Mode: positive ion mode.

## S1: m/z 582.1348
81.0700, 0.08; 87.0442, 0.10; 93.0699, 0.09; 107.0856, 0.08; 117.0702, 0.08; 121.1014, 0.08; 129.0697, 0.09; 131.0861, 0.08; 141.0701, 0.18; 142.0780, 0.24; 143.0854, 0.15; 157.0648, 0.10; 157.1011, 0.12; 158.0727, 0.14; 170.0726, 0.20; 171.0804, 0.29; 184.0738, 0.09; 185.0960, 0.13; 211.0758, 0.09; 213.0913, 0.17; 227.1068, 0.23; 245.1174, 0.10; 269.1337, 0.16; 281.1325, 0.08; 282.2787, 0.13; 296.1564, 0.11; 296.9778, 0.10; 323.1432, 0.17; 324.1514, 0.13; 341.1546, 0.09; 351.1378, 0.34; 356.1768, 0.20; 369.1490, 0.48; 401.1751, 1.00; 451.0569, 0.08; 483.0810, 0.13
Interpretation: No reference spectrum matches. Candidate ion formulas, none certain: C23H30NNaO13P+, score 0.09. Small ions: 157.1011 C12H13+, 143.0854 C11H11+, 141.0701 C11H9+, 131.0861 C10H11+, 129.0697 C10H9+, 121.1014 C9H13+, 117.0702 C9H9+, 107.0856 C8H11+, 93.0699 C7H9+, 87.0442 C4H7O2+, 81.0700 C6H9+. tR 607 s.

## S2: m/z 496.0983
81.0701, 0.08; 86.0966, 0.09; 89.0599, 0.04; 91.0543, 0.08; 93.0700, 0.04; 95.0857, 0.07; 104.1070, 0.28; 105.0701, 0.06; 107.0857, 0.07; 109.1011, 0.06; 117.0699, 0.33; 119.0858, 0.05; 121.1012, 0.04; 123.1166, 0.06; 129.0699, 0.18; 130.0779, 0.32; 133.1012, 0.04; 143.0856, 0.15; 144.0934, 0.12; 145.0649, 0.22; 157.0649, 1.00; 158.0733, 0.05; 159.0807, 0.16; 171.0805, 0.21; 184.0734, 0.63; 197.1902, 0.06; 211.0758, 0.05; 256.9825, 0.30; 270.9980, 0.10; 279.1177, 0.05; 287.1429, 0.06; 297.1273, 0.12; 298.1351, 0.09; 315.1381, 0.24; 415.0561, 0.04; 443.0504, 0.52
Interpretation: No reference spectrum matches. No confident formula. Small ions: 143.0856 C11H11+, 129.0699 C10H9+, 123.1166 C9H15+, 119.0858 C9H11+, 117.0699 C9H9+, 109.1011 C8H13+, 107.0857 C8H11+, 105.0701 C8H9+, 104.1070 C5H14NO+, 95.0857 C7H11+, 91.0543 C7H7+, 86.0966 C5H12N+, 81.0701 C6H9+. tR 600 s.

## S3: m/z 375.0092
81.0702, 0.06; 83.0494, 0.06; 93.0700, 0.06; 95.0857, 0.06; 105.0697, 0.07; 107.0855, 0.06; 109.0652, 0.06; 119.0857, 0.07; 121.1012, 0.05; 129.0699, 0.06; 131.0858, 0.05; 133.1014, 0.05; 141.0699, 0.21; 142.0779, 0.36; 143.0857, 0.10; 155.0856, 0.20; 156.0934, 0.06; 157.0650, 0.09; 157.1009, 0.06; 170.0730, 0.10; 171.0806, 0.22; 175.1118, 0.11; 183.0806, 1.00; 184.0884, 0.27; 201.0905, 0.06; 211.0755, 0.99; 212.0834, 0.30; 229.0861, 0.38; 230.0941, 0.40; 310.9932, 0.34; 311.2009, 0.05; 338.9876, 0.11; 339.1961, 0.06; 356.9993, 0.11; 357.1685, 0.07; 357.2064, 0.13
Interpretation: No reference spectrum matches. No confident formula. Neutral losses: H2O to 356.9993, 2 H2O to 338.9876, CH2O2 + H2O to 310.9932. Small ions: 157.1009 C12H13+, 155.0856 C12H11+, 143.0857 C11H11+, 141.0699 C11H9+, 133.1014 C10H13+, 131.0858 C10H11+, 129.0699 C10H9+, 121.1012 C9H13+, 119.0857 C9H11+, 109.0652 C7H9O+, 107.0855 C8H11+, 105.0697 C8H9+, 95.0857 C7H11+, 93.0700 C7H9+, 83.0494 C5H7O+, 81.0702 C6H9+. tR 506 s.

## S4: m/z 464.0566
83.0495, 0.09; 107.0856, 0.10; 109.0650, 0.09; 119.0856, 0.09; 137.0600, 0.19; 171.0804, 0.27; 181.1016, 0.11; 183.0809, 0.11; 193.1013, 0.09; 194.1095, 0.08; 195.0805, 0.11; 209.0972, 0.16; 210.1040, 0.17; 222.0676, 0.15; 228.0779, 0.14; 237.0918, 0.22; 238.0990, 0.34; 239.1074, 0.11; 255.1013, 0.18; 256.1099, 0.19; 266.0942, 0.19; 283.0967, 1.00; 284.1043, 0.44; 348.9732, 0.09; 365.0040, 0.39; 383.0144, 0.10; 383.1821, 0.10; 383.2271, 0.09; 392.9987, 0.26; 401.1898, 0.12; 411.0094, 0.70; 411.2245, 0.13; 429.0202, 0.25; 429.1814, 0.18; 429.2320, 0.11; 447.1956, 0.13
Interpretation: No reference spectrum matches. Candidate ion formulas, none certain: C14H20NNaO13P+, score 0.15. Neutral losses: H2O + NH3 to 429.0202. Small ions: 137.0600 C8H9O2+, 119.0856 C9H11+, 109.0650 C7H9O+, 107.0856 C8H11+, 83.0495 C5H7O+. tR 475 s.

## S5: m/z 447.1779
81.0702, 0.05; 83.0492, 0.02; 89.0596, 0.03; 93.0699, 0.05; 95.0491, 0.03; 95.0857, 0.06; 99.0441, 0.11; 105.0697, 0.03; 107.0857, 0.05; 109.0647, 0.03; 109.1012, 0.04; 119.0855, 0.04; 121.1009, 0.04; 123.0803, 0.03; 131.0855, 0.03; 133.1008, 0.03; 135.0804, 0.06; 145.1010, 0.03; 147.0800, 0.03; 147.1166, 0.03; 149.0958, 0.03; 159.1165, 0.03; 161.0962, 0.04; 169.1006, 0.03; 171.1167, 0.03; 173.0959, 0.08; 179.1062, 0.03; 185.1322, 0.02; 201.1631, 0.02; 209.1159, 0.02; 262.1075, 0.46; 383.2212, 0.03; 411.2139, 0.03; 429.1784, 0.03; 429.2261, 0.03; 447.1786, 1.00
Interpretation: Composition C25H28NaO6+; not identified further. This ion alone may not settle the call. tR 507 s.

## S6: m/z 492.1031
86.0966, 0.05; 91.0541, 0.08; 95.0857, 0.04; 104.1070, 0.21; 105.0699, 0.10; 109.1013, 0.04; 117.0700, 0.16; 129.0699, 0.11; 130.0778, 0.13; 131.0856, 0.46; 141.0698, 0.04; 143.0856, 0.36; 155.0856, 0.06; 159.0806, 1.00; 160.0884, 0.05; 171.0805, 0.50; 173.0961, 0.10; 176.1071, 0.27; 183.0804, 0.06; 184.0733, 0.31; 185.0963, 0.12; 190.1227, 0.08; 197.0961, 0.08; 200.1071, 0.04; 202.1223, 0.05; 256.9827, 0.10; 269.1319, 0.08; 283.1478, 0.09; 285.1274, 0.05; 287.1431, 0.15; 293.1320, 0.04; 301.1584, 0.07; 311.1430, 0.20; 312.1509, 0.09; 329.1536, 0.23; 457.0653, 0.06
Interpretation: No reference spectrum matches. Candidate ion formulas, none certain: C27H23ClNO4S+, score 0.09. Small ions: 155.0856 C12H11+, 143.0856 C11H11+, 131.0856 C10H11+, 129.0699 C10H9+, 117.0700 C9H9+, 105.0699 C8H9+, 104.1070 C5H14NO+, 91.0541 C7H7+, 86.0966 C5H12N+. tR 581 s.

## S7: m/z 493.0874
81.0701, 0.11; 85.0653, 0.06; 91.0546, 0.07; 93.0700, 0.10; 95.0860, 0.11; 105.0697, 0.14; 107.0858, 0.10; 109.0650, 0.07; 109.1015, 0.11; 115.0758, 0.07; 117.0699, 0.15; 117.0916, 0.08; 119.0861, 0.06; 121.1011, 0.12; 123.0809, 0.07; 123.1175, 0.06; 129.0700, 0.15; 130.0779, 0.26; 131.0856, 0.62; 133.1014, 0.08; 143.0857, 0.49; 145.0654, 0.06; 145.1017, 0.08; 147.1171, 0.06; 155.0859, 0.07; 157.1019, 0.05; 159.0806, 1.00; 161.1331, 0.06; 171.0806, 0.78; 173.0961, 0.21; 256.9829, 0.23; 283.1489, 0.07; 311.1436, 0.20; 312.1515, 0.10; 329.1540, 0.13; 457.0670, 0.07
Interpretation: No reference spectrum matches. No confident formula. Small ions: 155.0859 C12H11+, 147.1171 C11H15+, 145.1017 C11H13+, 143.0857 C11H11+, 133.1014 C10H13+, 131.0856 C10H11+, 129.0700 C10H9+, 123.0809 C8H11O+, 121.1011 C9H13+, 119.0861 C9H11+, 117.0916 C6H13O2+, 117.0699 C9H9+, 115.0758 C6H11O2+, 109.1015 C8H13+, 109.0650 C7H9O+, 107.0858 C8H11+, 105.0697 C8H9+, 95.0860 C7H11+, 93.0700 C7H9+, 91.0546 C7H7+, 85.0653 C5H9O+, 81.0701 C6H9+. tR 604 s.

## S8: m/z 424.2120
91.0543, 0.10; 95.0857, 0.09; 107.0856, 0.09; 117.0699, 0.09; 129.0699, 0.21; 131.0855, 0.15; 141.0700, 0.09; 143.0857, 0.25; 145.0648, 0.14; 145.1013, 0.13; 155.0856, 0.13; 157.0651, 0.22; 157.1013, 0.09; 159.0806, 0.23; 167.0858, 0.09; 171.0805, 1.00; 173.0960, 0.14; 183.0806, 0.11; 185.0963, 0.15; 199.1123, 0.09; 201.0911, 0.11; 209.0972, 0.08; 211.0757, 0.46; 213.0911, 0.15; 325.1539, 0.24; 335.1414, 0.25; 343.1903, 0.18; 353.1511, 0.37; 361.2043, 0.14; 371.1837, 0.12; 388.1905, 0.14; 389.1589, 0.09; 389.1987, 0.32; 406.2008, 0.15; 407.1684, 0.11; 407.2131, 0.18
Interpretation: C25H30NO5+; most likely C25H29NO5 as [M+H]+. No structure assigned. tR 471 s.
Peak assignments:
- 406.2008 C25H28NO4+ (H2O lost)
- 389.1987 C25H27NO3+•
- 388.1905 C25H26NO3+ (2 H2O lost)
- 361.2043 C24H27NO2+•
- 343.1903 C21H27O4+ (C4H3NO lost)
- 213.0911 C14H13O2+
- 211.0757 C14H11O2+
- 209.0972 C15H13O+
- 201.0911 C13H13O2+
- 199.1123 C14H15O+
- 185.0963 C13H13O+
- 183.0806 C13H11O+
- 173.0960 C12H13O+
- 171.0805 C12H11O+
- 167.0858 C13H11+
- 159.0806 C11H11O+
- 157.1013 C12H13+
- 157.0651 C11H9O+
- 155.0856 C12H11+
- 145.1013 C11H13+
- 145.0648 C10H9O+
- 143.0857 C11H11+
- 141.0700 C11H9+
- 131.0855 C10H11+
- 129.0699 C10H9+
- 117.0699 C9H9+
- 107.0856 C8H11+
- 95.0857 C7H11+
- 91.0543 C7H7+

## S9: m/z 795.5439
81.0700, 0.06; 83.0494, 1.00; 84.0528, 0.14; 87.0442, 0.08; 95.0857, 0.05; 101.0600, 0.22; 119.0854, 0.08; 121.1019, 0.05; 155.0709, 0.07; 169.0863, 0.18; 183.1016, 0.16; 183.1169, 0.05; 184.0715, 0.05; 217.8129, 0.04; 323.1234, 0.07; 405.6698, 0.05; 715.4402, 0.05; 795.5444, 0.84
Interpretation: [M+Na]+ of C39H80O14; best candidate, uncertain: CC(O)COC(C)COC(C)COC(C)COC(C)COC(C)COC(C)COC(C)COC(C)COC(C)COC(C)COC(C)COC(C)CO. Likely class: Organooxygen compounds. This ion alone may not settle the call. tR 615 s.
Peak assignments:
- 795.5444 C39H80NaO14+ precursor
- 183.1169 C14H15+
- 183.1016 C10H15O3+
- 169.0863 C9H13O3+
- 155.0709 C8H11O3+
- 121.1019 C9H13+
- 119.0854 C9H11+
- 101.0600 C5H9O2+
- 95.0857 C7H11+
- 87.0442 C4H7O2+
- 83.0494 C5H7O+
- 81.0700 C6H9+

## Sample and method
Source given for the study: environmental samples
MS platform: Q Exactive
Study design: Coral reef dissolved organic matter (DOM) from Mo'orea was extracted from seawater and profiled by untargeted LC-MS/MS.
Method: Q Exactive LC-MS/MS, PPL extract
Setting: coral reef, Mo'orea
Material: seawater DOM (PPL extract)
Study: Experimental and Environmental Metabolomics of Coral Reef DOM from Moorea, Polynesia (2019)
